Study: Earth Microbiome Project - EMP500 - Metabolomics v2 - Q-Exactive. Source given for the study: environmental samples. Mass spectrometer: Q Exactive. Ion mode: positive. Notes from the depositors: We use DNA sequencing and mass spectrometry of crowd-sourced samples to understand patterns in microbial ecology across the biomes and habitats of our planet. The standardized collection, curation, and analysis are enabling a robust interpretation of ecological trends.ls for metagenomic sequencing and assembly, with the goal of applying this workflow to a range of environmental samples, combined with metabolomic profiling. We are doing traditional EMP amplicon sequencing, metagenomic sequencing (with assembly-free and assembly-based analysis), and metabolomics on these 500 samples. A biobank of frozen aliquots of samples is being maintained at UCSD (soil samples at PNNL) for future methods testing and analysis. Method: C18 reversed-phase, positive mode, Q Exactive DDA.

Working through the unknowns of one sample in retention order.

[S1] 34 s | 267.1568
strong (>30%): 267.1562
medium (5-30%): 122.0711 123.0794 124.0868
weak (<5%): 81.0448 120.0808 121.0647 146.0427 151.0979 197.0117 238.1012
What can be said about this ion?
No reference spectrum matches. Formula: undetermined. Small ions: 151.0979 C7H11N4+, 124.0868 C6H10N3+, 122.0711 C6H8N3+, 120.0808 C8H10N+, 81.0448 C4H5N2+.

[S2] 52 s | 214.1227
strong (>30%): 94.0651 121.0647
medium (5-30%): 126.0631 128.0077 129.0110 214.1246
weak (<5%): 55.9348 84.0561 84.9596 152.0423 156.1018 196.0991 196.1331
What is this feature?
Ion formula probably C14H16NO+. Another ion of the same compound would help confirm this. Confidence 0.75.
Peak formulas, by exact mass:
m/z 94.0651 C6H8N+
m/z 121.0647 C8H9O+ loss of C6H7N
m/z 214.1246 C14H16NO+ (precursor)

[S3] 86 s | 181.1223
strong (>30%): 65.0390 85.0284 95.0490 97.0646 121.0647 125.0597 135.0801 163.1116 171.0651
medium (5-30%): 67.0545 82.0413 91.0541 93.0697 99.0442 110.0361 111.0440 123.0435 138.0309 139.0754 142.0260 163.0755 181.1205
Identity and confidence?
C11H17O2+; most likely C11H16O2 as [M+H]+. No structure assigned. Confidence 0.85.
Peak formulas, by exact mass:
m/z 65.0390 C5H5+
m/z 67.0545 C5H7+
m/z 85.0284 C4H5O2+ loss of C7H12
m/z 91.0541 C7H7+ loss of C4H10O2
m/z 93.0697 C7H9+ loss of C4H8O2
m/z 95.0490 C6H7O+ loss of C5H10O
m/z 97.0646 C6H9O+ loss of C5H8O
m/z 99.0442 C5H7O2+ loss of C6H10
m/z 110.0361 C6H6O2+•
m/z 111.0440 C6H7O2+ loss of C5H10
m/z 121.0647 C8H9O+ loss of C3H8O
m/z 123.0435 C7H7O2+ loss of C4H10
m/z 125.0597 C7H9O2+ loss of C4H8
m/z 135.0801 C9H11O+ loss of C2H6O
m/z 139.0754 C8H11O2+ loss of C3H6
m/z 163.1116 C11H15O+ loss of H2O
m/z 181.1205 C11H17O2+ (precursor)
Possible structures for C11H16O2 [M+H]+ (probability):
Dihydroactinidiolide, CC1(C)CCCC2(C)OC(=O)C=C12, p=0.15
4-(4-methylpent-3-enyl)-2,3-dihydropyran-6-one, CC(C)=CCCC1=CC(=O)OCC1, p=0.04
other, p=0.81
